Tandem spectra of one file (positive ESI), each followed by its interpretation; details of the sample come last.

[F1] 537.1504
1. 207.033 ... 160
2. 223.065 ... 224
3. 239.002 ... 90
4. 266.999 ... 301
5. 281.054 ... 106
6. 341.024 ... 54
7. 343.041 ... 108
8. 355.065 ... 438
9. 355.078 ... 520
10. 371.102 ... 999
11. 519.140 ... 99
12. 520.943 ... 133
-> Likely siloxane background ion. (p = 0.95). Elutes at 3.0 min.

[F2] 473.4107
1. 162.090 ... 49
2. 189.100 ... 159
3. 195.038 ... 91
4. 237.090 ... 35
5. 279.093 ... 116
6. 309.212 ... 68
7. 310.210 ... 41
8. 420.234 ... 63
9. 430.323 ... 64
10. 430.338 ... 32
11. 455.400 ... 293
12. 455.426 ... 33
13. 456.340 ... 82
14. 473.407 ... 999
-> Precursor loses H2O to 455.400. Best ion formula, uncertain: C30H53N2O2+. Elutes at 3.2 min.

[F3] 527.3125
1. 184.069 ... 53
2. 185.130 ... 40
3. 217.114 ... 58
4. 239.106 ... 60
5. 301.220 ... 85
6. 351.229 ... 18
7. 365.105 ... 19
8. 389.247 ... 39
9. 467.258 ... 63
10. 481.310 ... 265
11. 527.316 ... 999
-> Tentative formulas, best first: C27H47N2O6S+, score 0.17. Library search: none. Elutes at 3.3 min.

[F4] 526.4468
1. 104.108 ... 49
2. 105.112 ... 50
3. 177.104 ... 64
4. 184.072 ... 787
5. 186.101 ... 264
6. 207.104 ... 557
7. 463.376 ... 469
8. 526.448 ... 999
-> By mass alone: 105.112 C3H13N4+, 104.108 C5H14NO+. No formula scored well. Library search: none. Elutes at 3.4 min.

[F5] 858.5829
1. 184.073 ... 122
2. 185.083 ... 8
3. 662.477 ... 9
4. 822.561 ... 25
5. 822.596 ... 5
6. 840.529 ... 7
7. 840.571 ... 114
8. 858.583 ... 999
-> Precursor loses H2O to 840.571, 2 H2O to 822.561. No formula scored well. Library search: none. Elutes at 3.7 min.

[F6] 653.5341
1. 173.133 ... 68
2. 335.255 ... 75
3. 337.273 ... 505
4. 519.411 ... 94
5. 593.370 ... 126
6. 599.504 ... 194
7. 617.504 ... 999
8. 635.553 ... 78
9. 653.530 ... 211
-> Precursor loses 3 H2O to 599.504. Best ion formula, uncertain: C39H73O7+. Elutes at 3.9 min.

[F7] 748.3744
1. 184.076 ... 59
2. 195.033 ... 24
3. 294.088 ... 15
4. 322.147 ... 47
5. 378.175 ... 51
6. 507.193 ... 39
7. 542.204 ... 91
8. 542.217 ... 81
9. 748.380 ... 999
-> Tentative formulas, best first: C35H58NO16+, score 0.26. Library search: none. Elutes at 4.0 min.

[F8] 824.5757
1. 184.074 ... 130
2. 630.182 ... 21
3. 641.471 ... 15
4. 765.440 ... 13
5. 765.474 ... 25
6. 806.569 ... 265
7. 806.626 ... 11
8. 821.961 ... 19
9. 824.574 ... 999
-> Precursor loses H2O to 806.569. Best ion formula, uncertain: C46H83NO9P+. (p = 0.59). Elutes at 4.2 min.

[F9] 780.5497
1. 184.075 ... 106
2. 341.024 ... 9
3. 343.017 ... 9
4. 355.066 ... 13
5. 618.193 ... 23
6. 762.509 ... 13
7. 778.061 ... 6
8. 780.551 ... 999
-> Best ion formula, uncertain: C44H79NO8P+. (p = 0.61). Elutes at 4.4 min.

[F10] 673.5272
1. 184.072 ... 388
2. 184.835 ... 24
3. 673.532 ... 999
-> Ion C37H74N2O6P+, likely [M+H]+ of C37H73N2O6P; structure open. Class: Sphingolipids. (p = 0.91). Elutes at 4.5 min.

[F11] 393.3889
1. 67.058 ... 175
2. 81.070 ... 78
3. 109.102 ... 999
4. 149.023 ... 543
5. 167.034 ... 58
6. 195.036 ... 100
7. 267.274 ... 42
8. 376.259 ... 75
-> By mass alone: 109.102 C8H13+, 81.070 C6H9+. No formula scored well. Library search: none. Elutes at 4.5 min.

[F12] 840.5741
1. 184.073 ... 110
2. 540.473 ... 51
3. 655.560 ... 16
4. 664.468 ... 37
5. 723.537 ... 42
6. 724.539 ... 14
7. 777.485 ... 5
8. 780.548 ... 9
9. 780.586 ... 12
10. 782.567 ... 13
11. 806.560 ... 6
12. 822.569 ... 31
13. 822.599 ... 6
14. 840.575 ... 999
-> Probably PC 38:5;O2, C46H82NO10P, as [M+H]+. (p = 0.73). Elutes at 5.3 min.

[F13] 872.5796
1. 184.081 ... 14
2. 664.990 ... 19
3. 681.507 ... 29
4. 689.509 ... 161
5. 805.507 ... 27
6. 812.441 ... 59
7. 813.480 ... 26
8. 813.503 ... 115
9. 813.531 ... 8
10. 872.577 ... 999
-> Precursor loses C3H9N to 813.503. A weak lead: PC 40:6;O, C48H84NO9P, [M+Na]+. (p = 0.59). Elutes at 5.3 min.

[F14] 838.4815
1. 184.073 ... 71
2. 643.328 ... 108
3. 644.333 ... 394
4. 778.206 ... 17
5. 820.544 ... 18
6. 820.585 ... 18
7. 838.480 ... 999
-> Best ion formula, uncertain: C48H69KN3O7+. Another ion of the same compound would help confirm this. (p = 0.55). Elutes at 5.3 min.

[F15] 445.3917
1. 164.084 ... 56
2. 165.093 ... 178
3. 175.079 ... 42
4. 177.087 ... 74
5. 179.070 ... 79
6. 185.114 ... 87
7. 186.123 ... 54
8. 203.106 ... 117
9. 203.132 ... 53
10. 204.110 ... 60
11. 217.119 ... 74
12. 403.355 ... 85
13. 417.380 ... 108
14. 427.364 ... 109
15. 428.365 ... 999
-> Precursor loses NH3 to 428.365. Tentative formulas, best first: C27H49N4O+, score 0.48. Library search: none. Elutes at 5.7 min.

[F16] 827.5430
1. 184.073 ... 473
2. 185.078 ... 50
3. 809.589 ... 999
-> Best ion formula, uncertain: C46H78NNaO8P+. The selected precursor is its M+1 isotope peak. Elutes at 5.8 min.

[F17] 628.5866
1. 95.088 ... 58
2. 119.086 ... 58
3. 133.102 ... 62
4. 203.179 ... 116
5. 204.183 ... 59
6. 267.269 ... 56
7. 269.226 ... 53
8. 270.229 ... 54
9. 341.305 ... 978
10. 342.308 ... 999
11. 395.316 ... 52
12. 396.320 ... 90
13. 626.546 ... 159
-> Best ion formula, uncertain: C38H78NO5+. Elutes at 5.9 min.

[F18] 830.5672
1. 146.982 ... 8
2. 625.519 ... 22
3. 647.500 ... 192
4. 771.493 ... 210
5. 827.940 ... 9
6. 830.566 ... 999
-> Precursor loses C3H9N to 771.493. Ion C46H82NNaO8P+, likely [M+Na]+ of C46H82NO8P; structure open. Class: Glycerophospholipids. (p = 0.74). Elutes at 6.5 min.

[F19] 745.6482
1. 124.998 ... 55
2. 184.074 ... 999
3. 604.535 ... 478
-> Tentative formulas, best first: C43H89N2O5S+, score 0.08. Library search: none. Elutes at 6.8 min.

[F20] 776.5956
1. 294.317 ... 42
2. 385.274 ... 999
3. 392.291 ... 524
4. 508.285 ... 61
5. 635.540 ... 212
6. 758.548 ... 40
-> Best ion formula, uncertain: C46H83NO6P+. Another ion of the same compound would help confirm this. (p = 0.74). Elutes at 7.2 min.

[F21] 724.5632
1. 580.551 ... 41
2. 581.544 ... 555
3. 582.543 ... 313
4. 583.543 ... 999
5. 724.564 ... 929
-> Precursor loses C2H8NO4P to 583.543. Tentative formulas, best first: C40H80NNaO6P+, score 0.09. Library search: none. Elutes at 7.3 min.

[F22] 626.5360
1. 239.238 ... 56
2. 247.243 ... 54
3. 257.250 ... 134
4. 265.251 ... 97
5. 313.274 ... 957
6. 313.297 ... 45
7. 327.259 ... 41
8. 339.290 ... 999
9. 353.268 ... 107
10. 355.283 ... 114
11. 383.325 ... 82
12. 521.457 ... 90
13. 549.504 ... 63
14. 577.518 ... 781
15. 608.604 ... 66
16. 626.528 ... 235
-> Ion C37H72NO6+, likely [M+NH4]+ of C37H68O6; structure open. Class: Glycerolipids. (p = 0.90). Elutes at 7.9 min.

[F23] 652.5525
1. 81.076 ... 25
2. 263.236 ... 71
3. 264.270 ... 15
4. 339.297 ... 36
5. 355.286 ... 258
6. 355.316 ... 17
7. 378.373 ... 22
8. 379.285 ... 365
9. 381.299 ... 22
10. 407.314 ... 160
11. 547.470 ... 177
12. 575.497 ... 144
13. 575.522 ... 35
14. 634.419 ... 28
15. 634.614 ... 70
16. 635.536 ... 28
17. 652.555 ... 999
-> Best ion formula, uncertain: C39H74NO6+. Elutes at 8.1 min.

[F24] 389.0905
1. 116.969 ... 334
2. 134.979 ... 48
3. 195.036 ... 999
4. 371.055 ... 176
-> Ion C18H15F2N4O2S+, likely [M+H]+ of C18H14F2N4O2S; structure open. (p = 0.74). Elutes at 8.4 min.
Structure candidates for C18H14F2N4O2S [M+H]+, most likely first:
  CCOc1ccc2nc(NC(=O)c3ccc4nc(C(F)F)[nH]c4c3)sc2c1 (0.43)
  none of these (0.57)

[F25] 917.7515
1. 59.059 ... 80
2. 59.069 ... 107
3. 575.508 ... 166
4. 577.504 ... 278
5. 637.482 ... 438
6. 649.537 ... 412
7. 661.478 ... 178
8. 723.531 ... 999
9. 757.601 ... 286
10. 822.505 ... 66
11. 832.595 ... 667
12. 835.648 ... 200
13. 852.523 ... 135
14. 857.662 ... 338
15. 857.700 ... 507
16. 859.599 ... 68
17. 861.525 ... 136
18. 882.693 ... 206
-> Best ion formula, uncertain: C55H101N2O8+. Another ion of the same compound would help confirm this. Elutes at 8.6 min.

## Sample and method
Source given for the study: Homo sapiens/Rattus norvegicus
Method: QTOF positive mode
Dataset: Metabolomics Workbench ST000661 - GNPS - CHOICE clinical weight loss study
